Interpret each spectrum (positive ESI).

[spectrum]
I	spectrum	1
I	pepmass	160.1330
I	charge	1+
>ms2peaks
145.065/0.110,
142.062/0.029,
133.084/0.078,
132.905/0.025,
128.909/0.048,
126.952/0.032,
125.022/0.034,
118.067/0.025,
116.048/0.024,
114.959/0.027,
114.127/1.000 = C7H16N+,
105.067/0.056,
102.995/0.029,
97.943/0.139,
97.101/0.211 = C7H13+,
96.937/0.217,
89.006/0.039,
88.996/0.064,
57.935/0.121,
56.942/0.084,
55.934/0.045,
55.055/0.853 = C4H7+,
53.948/0.058,
52.948/0.023,
51.940/0.288,
44.050/0.084 = C2H6N+,
43.055/0.244 = C3H7+
Assignment: Ion formula probably C8H18NO2+. The call may need more than this one scan. Estimated probability 0.66.

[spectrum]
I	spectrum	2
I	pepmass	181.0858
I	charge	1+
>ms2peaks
163.070/0.044,
150.963/0.276,
148.088/0.080,
145.063/0.039,
142.990/0.073,
135.081/0.155 = C9H11O+,
134.889/0.028,
134.066/0.043,
133.061/0.105,
124.050/0.026,
121.064/1.000 = C8H9O+,
117.069/0.094 = C9H9+,
115.052/0.036,
111.090/0.033,
110.071/0.053,
107.083/0.087,
107.049/0.305 = C7H7O+,
105.070/0.039,
103.054/0.073 = C8H7+,
97.027/0.047,
95.049/0.336 = C6H7O+,
93.069/0.365 = C7H9+,
91.054/0.281 = C7H7+,
87.043/0.094,
86.955/0.032,
85.028/0.037,
83.938/0.037,
81.034/0.030,
79.054/0.159 = C6H7+,
77.038/0.415 = C6H5+,
69.034/0.109 = C4H5O+,
68.961/0.042,
55.018/0.309 = C3H3O+,
43.018/0.371 = C2H3O+,
42.034/0.102,
41.039/0.090 = C3H5+
Assignment: Likely formula C10H12O3 ([M+H]+, ion C10H13O3+). Estimated probability 0.78.

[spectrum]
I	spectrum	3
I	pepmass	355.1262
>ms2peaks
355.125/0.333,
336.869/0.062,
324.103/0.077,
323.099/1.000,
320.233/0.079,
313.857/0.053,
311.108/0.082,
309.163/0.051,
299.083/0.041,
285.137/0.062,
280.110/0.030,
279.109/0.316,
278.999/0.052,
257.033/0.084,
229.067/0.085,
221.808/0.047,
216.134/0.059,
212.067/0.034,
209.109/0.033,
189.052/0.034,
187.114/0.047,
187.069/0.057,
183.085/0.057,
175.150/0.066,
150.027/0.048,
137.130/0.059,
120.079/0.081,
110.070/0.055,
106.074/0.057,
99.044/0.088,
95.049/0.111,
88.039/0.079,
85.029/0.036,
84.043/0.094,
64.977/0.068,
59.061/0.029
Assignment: Precursor loses CH4O to 323.099. Fragments with one fitting formula: 99.044 C5H7O2+, 95.049 C6H7O+, 88.039 C3H6NO2+.

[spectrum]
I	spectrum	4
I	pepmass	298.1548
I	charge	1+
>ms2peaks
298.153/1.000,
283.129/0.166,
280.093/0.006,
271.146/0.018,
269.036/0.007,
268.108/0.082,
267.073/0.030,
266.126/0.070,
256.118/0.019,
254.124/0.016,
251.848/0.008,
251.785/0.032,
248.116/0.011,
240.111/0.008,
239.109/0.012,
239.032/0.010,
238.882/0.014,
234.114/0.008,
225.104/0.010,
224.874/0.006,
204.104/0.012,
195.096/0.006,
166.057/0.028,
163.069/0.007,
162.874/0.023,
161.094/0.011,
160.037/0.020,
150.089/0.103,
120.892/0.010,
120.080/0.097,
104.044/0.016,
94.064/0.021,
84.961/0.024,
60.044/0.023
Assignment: Likely formula C17H19N3O2 ([M+H]+, ion C17H20N3O2+).

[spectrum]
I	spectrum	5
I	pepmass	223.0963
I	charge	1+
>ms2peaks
207.028/0.091,
190.998/0.090,
181.086/0.257 = C10H13O3+,
179.071/0.323,
177.090/0.121 = C11H13O2+,
163.142/0.108,
163.111/0.129,
163.072/0.254,
161.058/0.100,
160.052/0.082,
159.077/0.149,
141.062/0.063,
135.079/0.230,
133.066/0.078,
123.079/0.040,
122.990/0.118,
121.064/1.000 = C8H9O+,
120.055/0.062,
117.069/0.063,
111.043/0.194 = C6H7O2+,
107.085/0.113 = C8H11+,
107.045/0.053,
105.070/0.077 = C8H9+,
105.048/0.045,
95.086/0.049 = C7H11+,
95.047/0.164,
93.071/0.188,
91.054/0.131 = C7H7+,
83.060/0.084,
83.047/0.052,
81.071/0.107,
79.054/0.272 = C6H7+,
77.040/0.101,
57.070/0.080 = C4H9+,
55.018/0.250 = C3H3O+,
45.035/0.125
Assignment: Ion formula probably C12H15O4+. The call may need more than this one scan. Estimated probability 0.84.

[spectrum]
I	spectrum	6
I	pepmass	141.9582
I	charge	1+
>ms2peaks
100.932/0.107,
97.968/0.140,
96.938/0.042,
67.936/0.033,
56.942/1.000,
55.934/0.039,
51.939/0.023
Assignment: Likely inorganic or metal-containing ion. Estimated probability 0.80.

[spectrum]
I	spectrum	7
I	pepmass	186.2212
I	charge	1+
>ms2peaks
186.221/1.000 = C12H28N+ precursor,
157.981/0.023,
154.974/0.041,
154.119/0.016,
139.949/0.038,
139.008/0.011,
138.979/0.048,
136.072/0.026,
130.159/0.489 = C8H20N+,
128.145/0.049,
125.867/0.029,
103.051/0.020,
96.936/0.019,
86.096/0.067 = C5H12N+,
74.097/0.243 = C4H12N+,
72.937/0.046,
70.957/0.020,
57.070/0.349 = C4H9+,
55.935/0.065,
44.050/0.038 = C2H6N+,
41.039/0.222 = C3H5+
Assignment: Ion formula probably C12H28N+. The call may need more than this one scan. Estimated probability 0.84.

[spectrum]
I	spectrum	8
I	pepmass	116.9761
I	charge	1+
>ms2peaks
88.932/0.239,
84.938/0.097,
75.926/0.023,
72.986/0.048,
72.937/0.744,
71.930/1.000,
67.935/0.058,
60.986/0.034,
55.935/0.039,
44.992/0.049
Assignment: Likely inorganic or metal-containing ion. Estimated probability 0.80.

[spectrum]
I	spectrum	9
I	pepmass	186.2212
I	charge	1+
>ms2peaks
186.222/1.000 = C12H28N+ precursor,
169.009/0.043,
158.055/0.026,
130.158/0.553 = C8H20N+,
119.048/0.051,
116.967/0.028,
113.963/0.044,
102.968/0.074,
96.937/0.034,
91.053/0.041,
86.095/0.050,
84.957/0.086,
74.096/0.192 = C4H12N+,
72.937/0.099,
57.070/0.851 = C4H9+,
54.948/0.035,
51.938/0.021,
44.059/0.018,
41.039/0.122 = C3H5+
Assignment: Ion formula probably C12H28N+. The call may need more than this one scan. Estimated probability 0.84.

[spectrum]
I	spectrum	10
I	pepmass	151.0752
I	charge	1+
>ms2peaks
151.077/0.417 = C9H11O2+ precursor,
133.063/0.116 = C9H9O+,
123.081/1.000,
122.095/0.141,
119.953/0.057,
109.070/0.100,
109.016/0.056,
108.080/0.071,
108.057/0.238 = C7H8O+•,
107.082/0.036,
105.068/0.057,
104.955/0.050,
103.053/0.132 = C8H7+,
102.977/0.091,
95.085/0.805 = C7H11+,
94.070/0.105,
93.066/0.108,
92.050/0.089,
83.050/0.252,
81.069/0.340 = C6H9+,
80.945/0.213,
79.053/0.490 = C6H7+,
77.039/0.491 = C6H5+,
74.992/0.132,
69.071/0.057,
69.033/0.313 = C4H5O+,
68.982/0.144,
68.047/0.116,
67.086/0.021,
67.054/0.797 = C5H7+,
62.981/0.145,
55.055/0.479 = C4H7+,
51.022/0.033,
43.018/0.190 = C2H3O+
Assignment: Ion formula probably C9H11O2+. The call may need more than this one scan. Estimated probability 0.70.

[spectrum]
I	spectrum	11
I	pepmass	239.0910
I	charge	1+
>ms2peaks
221.083/0.175,
211.119/0.100,
193.085/1.000 = C11H13O3+,
183.110/0.057,
182.080/0.102,
181.923/0.086,
181.082/0.040,
179.069/0.854 = C10H11O3+,
175.112/0.067,
175.073/0.240,
165.052/0.427,
161.095/0.029,
161.061/0.062,
147.080/0.148 = C10H11O+,
141.092/0.045 = C8H13O2+,
135.081/0.134,
134.989/0.042,
133.062/0.046,
126.983/0.030,
123.081/0.042 = C8H11O+,
123.035/0.032,
121.066/0.038,
119.086/0.036,
115.056/0.115,
112.965/0.086,
111.081/0.105 = C7H11O+,
107.086/0.119 = C8H11+,
105.002/0.070,
96.971/0.055,
93.071/0.120,
92.047/0.050,
88.948/0.039,
79.055/0.048 = C6H7+,
71.048/0.104,
53.002/0.055 = C3HO+,
41.039/0.038
Assignment: Ion formula probably C12H15O5+. The call may need more than this one scan. Estimated probability 0.74.
Possible structures for C12H14O5 [M+H]+ (probability): 3-carboxy-4-methyl-5-propylene-2-furanpropanoic acid, CC=Cc1oc(CCC(=O)O)c(C(=O)O)c1C (13%); 3,4-dimethyl-5-carboxyethyl-2-furanacrylic acid, Cc1c(C=CC(=O)O)oc(CCC(=O)O)c1C (3%); other (84%)

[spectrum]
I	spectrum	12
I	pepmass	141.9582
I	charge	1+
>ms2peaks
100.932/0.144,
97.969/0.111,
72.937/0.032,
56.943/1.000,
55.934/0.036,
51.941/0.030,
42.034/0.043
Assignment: Likely inorganic or metal-containing ion. Estimated probability 0.80.

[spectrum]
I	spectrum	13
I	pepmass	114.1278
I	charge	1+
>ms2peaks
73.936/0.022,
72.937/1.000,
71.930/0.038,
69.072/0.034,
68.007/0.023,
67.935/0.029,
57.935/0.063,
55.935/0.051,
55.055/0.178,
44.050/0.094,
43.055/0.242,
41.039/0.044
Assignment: Ion formula probably C7H16N+. The call may need more than this one scan. Much of the strong signal is not assigned to this ion.

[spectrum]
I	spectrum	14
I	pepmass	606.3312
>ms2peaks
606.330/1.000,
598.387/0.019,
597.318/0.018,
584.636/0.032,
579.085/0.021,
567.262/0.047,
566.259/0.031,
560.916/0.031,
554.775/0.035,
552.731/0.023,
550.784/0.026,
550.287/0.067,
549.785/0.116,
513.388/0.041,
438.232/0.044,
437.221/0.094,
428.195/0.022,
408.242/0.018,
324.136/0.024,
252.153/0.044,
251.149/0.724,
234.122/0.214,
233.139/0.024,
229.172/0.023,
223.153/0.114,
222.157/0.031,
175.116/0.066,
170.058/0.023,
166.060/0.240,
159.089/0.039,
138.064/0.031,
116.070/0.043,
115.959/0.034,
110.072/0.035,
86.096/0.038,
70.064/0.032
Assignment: Fragments with one fitting formula: 116.070 C5H10NO2+, 86.096 C5H12N+.

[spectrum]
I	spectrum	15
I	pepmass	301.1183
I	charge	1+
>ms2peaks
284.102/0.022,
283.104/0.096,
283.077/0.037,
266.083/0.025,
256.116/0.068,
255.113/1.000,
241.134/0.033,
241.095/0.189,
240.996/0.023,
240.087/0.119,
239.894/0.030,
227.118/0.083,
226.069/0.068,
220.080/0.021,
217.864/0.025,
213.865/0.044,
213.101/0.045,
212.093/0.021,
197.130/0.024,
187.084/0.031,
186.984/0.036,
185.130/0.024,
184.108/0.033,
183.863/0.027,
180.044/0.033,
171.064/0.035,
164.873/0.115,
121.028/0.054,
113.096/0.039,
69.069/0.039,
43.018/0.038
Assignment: Precursor loses CH2O2 to 255.113. Tentative formulas, best first: C16H17N2O4+ 0.92. The first would be C16H16N2O4 as [M+H]+. If C16H17N2O4+: main product ions: 255.113 C15H15N2O2+, 227.118 C14H15N2O+, 213.101 C13H13N2O+, 121.028 C7H5O2+.

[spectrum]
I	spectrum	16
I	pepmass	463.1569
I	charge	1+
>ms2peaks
463.155/1.000 = C21H28NaO10+ precursor,
441.736/0.027,
416.748/0.017,
413.841/0.016,
387.734/0.038,
350.202/0.019,
319.117/0.053 = C17H19O6+,
313.159/0.017,
304.145/0.021,
301.044/0.020,
294.132/0.019,
290.140/0.016,
288.124/0.034,
287.125/0.810 = C15H20NaO4+,
245.061/0.030,
237.121/0.035,
227.175/0.031,
205.084/0.056 = C10H14NaO3+,
200.186/0.041,
199.179/0.063,
199.019/0.034,
197.060/0.034 = C13H9O2+,
159.074/0.033,
157.099/0.026,
133.061/0.020,
114.054/0.023,
86.100/0.055,
72.081/0.083,
70.064/0.046
Assignment: Ion formula probably C21H28NaO10+. Estimated probability 0.82.

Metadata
Species: Homo sapiens
Mass spectrometer: 6545 Q-TOF LC/MS
Study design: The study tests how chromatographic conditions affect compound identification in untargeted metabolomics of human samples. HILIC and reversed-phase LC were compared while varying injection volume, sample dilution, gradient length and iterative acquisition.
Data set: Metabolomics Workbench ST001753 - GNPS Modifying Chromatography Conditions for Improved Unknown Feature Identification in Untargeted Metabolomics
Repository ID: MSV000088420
